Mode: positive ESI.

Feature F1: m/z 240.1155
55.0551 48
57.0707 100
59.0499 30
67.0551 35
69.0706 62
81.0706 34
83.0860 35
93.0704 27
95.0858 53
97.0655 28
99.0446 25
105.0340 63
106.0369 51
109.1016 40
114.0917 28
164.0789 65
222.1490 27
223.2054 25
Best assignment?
Best ion formula, uncertain: C13H19ClNO+. This scan alone may not settle the call. Estimated probability 0.72. Retention time: 8.7 min.

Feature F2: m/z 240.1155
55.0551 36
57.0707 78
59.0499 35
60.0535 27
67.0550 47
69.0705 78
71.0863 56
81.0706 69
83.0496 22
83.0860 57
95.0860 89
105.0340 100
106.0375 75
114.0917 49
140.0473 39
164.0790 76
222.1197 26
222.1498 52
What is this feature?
Fragments: 105.0340 C7H5O+, 95.0860 C7H11+, 69.0705 C5H9+, 57.0707 C4H9+. C13H19ClNO+; most likely C13H18ClNO as [M+H]+. No structure assigned. Estimated probability 0.72. Retention time: 8.7 min.
Ranked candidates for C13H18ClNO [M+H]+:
  0.10 N-(6-chlorohexyl)benzamide, O=C(NCCCCCCCl)c1ccccc1
  0.90 other

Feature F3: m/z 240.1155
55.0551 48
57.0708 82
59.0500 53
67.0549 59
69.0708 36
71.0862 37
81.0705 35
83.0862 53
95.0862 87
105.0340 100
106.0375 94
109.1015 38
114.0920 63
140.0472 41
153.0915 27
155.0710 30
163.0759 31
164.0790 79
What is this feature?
Best ion formula, uncertain: C13H19ClNO+. This scan alone may not settle the call. Estimated probability 0.72. Retention time: 8.7 min.

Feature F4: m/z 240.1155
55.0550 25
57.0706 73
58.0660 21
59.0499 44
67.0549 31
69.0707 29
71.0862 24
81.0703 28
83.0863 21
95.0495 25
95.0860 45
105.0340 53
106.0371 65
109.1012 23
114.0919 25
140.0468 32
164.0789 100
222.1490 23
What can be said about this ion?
Best ion formula, uncertain: C13H19ClNO+. This scan alone may not settle the call. Estimated probability 0.72. Retention time: 8.8 min.

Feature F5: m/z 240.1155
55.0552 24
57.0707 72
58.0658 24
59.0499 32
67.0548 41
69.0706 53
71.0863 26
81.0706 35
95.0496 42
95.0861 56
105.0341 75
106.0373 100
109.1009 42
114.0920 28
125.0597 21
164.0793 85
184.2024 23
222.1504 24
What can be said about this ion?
Best ion formula, uncertain: C13H19ClNO+. This scan alone may not settle the call. Estimated probability 0.72. Retention time: 8.8 min.

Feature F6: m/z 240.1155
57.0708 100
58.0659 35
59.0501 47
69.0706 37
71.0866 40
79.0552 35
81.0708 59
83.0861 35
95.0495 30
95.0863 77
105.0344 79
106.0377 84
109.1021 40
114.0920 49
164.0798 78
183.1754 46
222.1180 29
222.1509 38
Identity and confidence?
Best ion formula, uncertain: C13H19ClNO+. This scan alone may not settle the call. Estimated probability 0.72. Retention time: 8.8 min.

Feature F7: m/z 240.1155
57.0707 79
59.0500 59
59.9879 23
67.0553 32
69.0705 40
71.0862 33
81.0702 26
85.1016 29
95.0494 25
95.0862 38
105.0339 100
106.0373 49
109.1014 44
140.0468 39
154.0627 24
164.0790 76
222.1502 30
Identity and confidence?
Best ion formula, uncertain: C13H19ClNO+. This scan alone may not settle the call. Estimated probability 0.72. Retention time: 8.8 min.

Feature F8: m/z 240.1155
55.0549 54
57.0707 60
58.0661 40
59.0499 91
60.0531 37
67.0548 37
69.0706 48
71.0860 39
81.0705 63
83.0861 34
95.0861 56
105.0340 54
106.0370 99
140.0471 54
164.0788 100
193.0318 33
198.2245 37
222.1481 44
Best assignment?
Best ion formula, uncertain: C13H19ClNO+. This scan alone may not settle the call. Estimated probability 0.72. Retention time: 8.8 min.

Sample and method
Source given for the study: chemicals
MS platform: Q Exactive Plus
This injection: dose: 0.1 uM; material: carnitine; time: 45 min; setting: Glass surface
Title: Swabbing Project Massive Documents data
Repository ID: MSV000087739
